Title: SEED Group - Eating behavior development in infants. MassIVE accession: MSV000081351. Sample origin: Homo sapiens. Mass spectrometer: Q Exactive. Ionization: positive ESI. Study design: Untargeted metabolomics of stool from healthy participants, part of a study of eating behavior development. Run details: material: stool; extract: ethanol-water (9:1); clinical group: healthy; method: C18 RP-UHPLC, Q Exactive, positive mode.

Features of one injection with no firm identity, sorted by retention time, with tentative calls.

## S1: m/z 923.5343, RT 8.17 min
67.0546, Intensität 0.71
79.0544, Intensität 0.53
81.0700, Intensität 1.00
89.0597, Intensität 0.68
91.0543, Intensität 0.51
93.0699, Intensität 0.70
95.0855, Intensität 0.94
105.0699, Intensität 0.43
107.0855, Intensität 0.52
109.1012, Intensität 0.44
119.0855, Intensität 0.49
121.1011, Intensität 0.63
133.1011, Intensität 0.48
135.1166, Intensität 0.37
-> Fragments with one fitting formula: 135.1166 C10H15+, 121.1011 C9H13+, 119.0855 C9H11+, 109.1012 C8H13+, 107.0855 C8H11+, 105.0699 C8H9+, 95.0855 C7H11+, 93.0699 C7H9+, 91.0543 C7H7+, 89.0597 C4H9O2+, 81.0700 C6H9+, 79.0544 C6H7+, 67.0546 C5H7+. Often a marker: 91.0543 (benzyl or tropylium), 89.0597 (polyethylene glycol unit); isomers are possible. Formula: undetermined. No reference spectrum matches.

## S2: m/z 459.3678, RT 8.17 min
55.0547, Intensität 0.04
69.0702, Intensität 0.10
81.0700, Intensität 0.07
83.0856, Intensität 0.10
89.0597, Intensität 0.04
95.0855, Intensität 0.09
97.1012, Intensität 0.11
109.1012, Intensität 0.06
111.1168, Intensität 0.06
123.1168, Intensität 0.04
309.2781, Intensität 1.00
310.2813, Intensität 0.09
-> A weak lead: FA 18:1 ester of tetraethylene glycol, C26H50O6, [M+H]+. Confidence 0.51.
Assigned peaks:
- 69.0702 = C5H9+
- 81.0700 = C6H9+
- 83.0856 = C6H11+
- 95.0855 = C7H11+
- 97.1012 = C7H13+
- 109.1012 = C8H13+
- 111.1168 = C8H15+
- 309.2781 = C20H37O2+

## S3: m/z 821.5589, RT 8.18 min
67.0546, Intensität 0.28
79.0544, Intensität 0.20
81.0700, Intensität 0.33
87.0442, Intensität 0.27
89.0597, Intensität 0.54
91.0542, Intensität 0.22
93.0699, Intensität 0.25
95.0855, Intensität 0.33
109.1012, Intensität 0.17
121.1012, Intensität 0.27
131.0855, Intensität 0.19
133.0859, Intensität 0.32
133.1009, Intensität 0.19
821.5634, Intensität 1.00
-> C41H82NaO14+; most likely C41H82O14 as [M+Na]+. No structure assigned. Another ion of the same compound would help confirm this. Confidence 0.73.
Assigned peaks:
- 67.0546 = C5H7+
- 79.0544 = C6H7+
- 81.0700 = C6H9+
- 87.0442 = C4H7O2+
- 89.0597 = C4H9O2+
- 91.0542 = C7H7+
- 93.0699 = C7H9+
- 95.0855 = C7H11+
- 109.1012 = C8H13+
- 121.1012 = C9H13+
- 131.0855 = C10H11+
- 821.5634 = C41H82NaO14+ precursor

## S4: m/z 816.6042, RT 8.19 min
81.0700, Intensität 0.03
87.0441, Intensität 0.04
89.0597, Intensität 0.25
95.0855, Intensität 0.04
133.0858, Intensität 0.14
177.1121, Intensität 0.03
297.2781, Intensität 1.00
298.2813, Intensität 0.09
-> C41H86NO14+; most likely C41H82O14 as [M+NH4]+. No structure assigned. Confidence 0.90.
Possible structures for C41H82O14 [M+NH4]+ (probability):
- CCCCCCCCCCCCCCCCC(=O)OCCOCCOCCOCCOCCOCCOCCOCCOCCOCCOCCOCCO (in silico) (19%)
- none of these (81%)
Assigned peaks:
- 89.0597 = C4H9O2+
- 297.2781 = C19H37O2+

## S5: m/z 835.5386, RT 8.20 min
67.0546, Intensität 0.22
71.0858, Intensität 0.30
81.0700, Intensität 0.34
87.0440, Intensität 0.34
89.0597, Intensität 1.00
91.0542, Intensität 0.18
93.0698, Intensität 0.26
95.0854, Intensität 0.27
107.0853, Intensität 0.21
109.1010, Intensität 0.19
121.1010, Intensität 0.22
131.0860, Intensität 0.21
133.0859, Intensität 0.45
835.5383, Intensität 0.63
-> Fragments with one fitting formula: 131.0860 C10H11+, 121.1010 C9H13+, 109.1010 C8H13+, 107.0853 C8H11+, 95.0854 C7H11+, 93.0698 C7H9+, 91.0542 C7H7+, 89.0597 C4H9O2+, 87.0440 C4H7O2+, 81.0700 C6H9+, 71.0858 C5H11+, 67.0546 C5H7+. Often a marker: 91.0542 (benzyl or tropylium), 89.0597 (polyethylene glycol unit); isomers are possible. Formula: undetermined. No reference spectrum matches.

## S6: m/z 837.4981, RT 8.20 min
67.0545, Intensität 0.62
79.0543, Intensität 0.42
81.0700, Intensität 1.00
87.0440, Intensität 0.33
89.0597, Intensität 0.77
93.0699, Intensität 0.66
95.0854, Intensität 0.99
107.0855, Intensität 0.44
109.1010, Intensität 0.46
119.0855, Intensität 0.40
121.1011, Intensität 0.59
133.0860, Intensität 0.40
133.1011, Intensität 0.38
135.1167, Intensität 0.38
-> Fragments with one fitting formula: 135.1167 C10H15+, 121.1011 C9H13+, 119.0855 C9H11+, 109.1010 C8H13+, 107.0855 C8H11+, 95.0854 C7H11+, 93.0699 C7H9+, 89.0597 C4H9O2+, 87.0440 C4H7O2+, 81.0700 C6H9+, 79.0543 C6H7+, 67.0545 C5H7+. Often a marker: 89.0597 (polyethylene glycol unit); isomers are possible. Formula: undetermined. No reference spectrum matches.

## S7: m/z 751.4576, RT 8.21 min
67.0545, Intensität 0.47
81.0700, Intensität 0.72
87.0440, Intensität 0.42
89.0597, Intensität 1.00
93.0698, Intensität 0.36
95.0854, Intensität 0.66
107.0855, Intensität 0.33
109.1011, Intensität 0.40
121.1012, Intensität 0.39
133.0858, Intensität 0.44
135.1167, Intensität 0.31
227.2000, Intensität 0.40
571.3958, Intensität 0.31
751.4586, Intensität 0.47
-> Mass differences fit C6H12O6 to 571.3958. Fragments with one fitting formula: 135.1167 C10H15+, 121.1012 C9H13+, 109.1011 C8H13+, 107.0855 C8H11+, 95.0854 C7H11+, 93.0698 C7H9+, 89.0597 C4H9O2+, 87.0440 C4H7O2+, 81.0700 C6H9+, 67.0545 C5H7+. Often a marker: 89.0597 (polyethylene glycol unit); isomers are possible. Ranked ion formulas (unconfirmed): C39H68NaO12+ (score 0.11, explains 100%). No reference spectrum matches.

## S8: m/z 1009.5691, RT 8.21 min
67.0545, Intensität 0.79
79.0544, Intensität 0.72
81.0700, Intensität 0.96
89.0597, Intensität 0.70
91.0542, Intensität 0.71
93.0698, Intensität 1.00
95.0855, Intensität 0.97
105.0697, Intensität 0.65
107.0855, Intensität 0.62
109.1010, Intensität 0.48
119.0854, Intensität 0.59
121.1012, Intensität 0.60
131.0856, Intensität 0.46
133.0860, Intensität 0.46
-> Fragments with one fitting formula: 131.0856 C10H11+, 121.1012 C9H13+, 119.0854 C9H11+, 109.1010 C8H13+, 107.0855 C8H11+, 105.0697 C8H9+, 95.0855 C7H11+, 93.0698 C7H9+, 91.0542 C7H7+, 89.0597 C4H9O2+, 81.0700 C6H9+, 79.0544 C6H7+, 67.0545 C5H7+. Often a marker: 91.0542 (benzyl or tropylium), 89.0597 (polyethylene glycol unit); isomers are possible. Formula: undetermined. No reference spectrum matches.

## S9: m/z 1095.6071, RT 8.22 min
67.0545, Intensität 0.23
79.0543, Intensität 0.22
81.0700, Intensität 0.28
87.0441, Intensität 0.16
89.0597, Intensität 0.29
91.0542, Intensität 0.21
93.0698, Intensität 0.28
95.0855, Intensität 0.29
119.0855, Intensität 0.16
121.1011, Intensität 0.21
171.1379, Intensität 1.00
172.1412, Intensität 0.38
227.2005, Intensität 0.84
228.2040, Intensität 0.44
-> Fragments with one fitting formula: 121.1011 C9H13+, 119.0855 C9H11+, 95.0855 C7H11+, 93.0698 C7H9+, 91.0542 C7H7+, 89.0597 C4H9O2+, 87.0441 C4H7O2+, 81.0700 C6H9+, 79.0543 C6H7+, 67.0545 C5H7+. Often a marker: 91.0542 (benzyl or tropylium), 89.0597 (polyethylene glycol unit); isomers are possible. Formula: undetermined. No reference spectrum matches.

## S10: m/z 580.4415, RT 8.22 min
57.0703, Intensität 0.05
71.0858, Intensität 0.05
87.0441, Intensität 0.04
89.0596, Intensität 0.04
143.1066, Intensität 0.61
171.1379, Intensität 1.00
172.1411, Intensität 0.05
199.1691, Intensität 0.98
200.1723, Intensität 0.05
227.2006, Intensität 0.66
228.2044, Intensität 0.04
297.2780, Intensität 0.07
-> [M+NH4]+ of C30H58O9, probably CCCCCCCCCC(=O)OCCOCCOCCOCCOCCOCCOC(=O)CCCCCCC. Confidence 0.74.
Possible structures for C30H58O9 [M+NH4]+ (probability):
- CCCCCCCCCC(=O)OCCOCCOCCOCCOCCOCCOC(=O)CCCCCCC (74%)
- CCCCCCCCCC(=O)OCCOCCOCCOCCOCCOCCOC(=O)C(CC)CCCC (6%)
- none of these (20%)
Assigned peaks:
- 57.0703 = C4H9+ (piece *CCCC)
- 71.0858 = C5H11+ (piece *CCCCC)
- 87.0441 = C4H7O2+
- 89.0596 = C4H9O2+
- 143.1066 = C8H15O2+ (piece *OC(=O)CCCCCCC)
- 171.1379 = C10H19O2+
- 199.1691 = C12H23O2+ (piece *CCOC(=O)CCCCCCCCC)
- 227.2006 = C14H27O2+
- 297.2780 = C19H37O2+

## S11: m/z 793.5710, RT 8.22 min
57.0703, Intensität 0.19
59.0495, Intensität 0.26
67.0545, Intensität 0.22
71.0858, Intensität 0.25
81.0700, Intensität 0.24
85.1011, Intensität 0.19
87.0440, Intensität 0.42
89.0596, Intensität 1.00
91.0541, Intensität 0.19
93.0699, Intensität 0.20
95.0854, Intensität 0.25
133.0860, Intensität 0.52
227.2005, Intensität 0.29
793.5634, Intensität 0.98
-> Fragments with one fitting formula: 95.0854 C7H11+, 93.0699 C7H9+, 91.0541 C7H7+, 89.0596 C4H9O2+, 87.0440 C4H7O2+, 85.1011 C6H13+, 81.0700 C6H9+, 71.0858 C5H11+, 67.0545 C5H7+, 59.0495 C3H7O+, 57.0703 C4H9+. Often a marker: 91.0541 (benzyl or tropylium), 89.0596 (polyethylene glycol unit); isomers are possible. Formula: undetermined. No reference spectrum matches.

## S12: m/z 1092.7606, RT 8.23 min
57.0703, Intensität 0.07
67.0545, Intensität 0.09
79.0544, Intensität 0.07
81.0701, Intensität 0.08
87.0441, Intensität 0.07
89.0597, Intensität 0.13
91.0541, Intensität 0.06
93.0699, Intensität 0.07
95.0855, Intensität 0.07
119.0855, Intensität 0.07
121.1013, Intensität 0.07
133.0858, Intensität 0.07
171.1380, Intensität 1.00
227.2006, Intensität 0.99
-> Best ion formula, uncertain: C54H110NO20+. Confidence 0.67.
Possible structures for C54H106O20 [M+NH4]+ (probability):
- CCCCCCCCCCCC(=O)OCCOCCOCCOCCOCCOCCOCCOCCOCCOCCOCCOCCOCCOCCOCCOCCOCCOC(=O)CCCCCCC (in silico) (14%)
- CCCCCCCCCCCC(=O)OCCOCCOCCOCCOCCOCCOCCOCCOCCOCCOCCOCCOCCOCCOCCOCCOCCOC(=O)C(CC)CCCC (in silico) (3%)
- none of these (83%)
Assigned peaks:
- 57.0703 = C4H9+
- 67.0545 = C5H7+
- 79.0544 = C6H7+
- 81.0701 = C6H9+
- 87.0441 = C4H7O2+
- 89.0597 = C4H9O2+
- 91.0541 = C7H7+
- 93.0699 = C7H9+
- 95.0855 = C7H11+
- 119.0855 = C9H11+
- 121.1013 = C9H13+
- 171.1380 = C10H19O2+
- 227.2006 = C14H27O2+

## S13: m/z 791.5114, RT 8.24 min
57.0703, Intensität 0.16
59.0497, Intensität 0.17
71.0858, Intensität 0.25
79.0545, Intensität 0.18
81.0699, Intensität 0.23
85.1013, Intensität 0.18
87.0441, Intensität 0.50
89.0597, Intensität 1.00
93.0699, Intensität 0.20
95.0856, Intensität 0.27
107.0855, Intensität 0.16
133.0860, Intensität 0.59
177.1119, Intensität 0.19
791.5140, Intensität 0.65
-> Fragments with one fitting formula: 107.0855 C8H11+, 95.0856 C7H11+, 93.0699 C7H9+, 89.0597 C4H9O2+, 87.0441 C4H7O2+, 85.1013 C6H13+, 81.0699 C6H9+, 79.0545 C6H7+, 71.0858 C5H11+, 59.0497 C3H7O+, 57.0703 C4H9+. Often a marker: 89.0597 (polyethylene glycol unit); isomers are possible. Formula: undetermined. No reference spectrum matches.

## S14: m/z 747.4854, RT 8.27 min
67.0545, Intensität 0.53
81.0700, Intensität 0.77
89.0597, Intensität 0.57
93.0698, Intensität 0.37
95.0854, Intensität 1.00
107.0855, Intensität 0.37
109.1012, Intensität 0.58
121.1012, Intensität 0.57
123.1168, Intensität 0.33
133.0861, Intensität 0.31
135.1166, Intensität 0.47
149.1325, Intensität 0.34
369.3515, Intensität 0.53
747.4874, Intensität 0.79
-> Fragments with one fitting formula: 149.1325 C11H17+, 135.1166 C10H15+, 123.1168 C9H15+, 121.1012 C9H13+, 109.1012 C8H13+, 107.0855 C8H11+, 95.0854 C7H11+, 93.0698 C7H9+, 89.0597 C4H9O2+, 81.0700 C6H9+, 67.0545 C5H7+. Often a marker: 89.0597 (polyethylene glycol unit); isomers are possible. Ranked ion formulas (unconfirmed): C39H71O13+ (score 0.11, explains 96%). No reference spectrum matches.

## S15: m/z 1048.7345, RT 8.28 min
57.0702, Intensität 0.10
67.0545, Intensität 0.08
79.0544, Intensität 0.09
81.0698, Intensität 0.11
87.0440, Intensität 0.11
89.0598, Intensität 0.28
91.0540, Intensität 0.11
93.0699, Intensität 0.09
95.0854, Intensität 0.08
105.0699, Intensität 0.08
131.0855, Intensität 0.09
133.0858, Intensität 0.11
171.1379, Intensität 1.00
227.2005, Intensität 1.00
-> C52H106NO19+; most likely C52H102O19 as [M+NH4]+. No structure assigned. Confidence 0.77.
Possible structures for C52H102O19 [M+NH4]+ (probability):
- CCCCCCCCCCCC(=O)OCCOCCOCCOCCOCCOCCOCCOCCOCCOCCOCCOCCOCCOCCOCCOCCOC(=O)CCCCCCC (in silico) (19%)
- none of these (81%)
Assigned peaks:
- 57.0702 = C4H9+
- 67.0545 = C5H7+
- 79.0544 = C6H7+
- 81.0698 = C6H9+
- 87.0440 = C4H7O2+
- 89.0598 = C4H9O2+
- 91.0540 = C7H7+
- 93.0699 = C7H9+
- 95.0854 = C7H11+
- 105.0699 = C8H9+
- 131.0855 = C10H11+
- 171.1379 = C10H19O2+
- 227.2005 = C14H27O2+
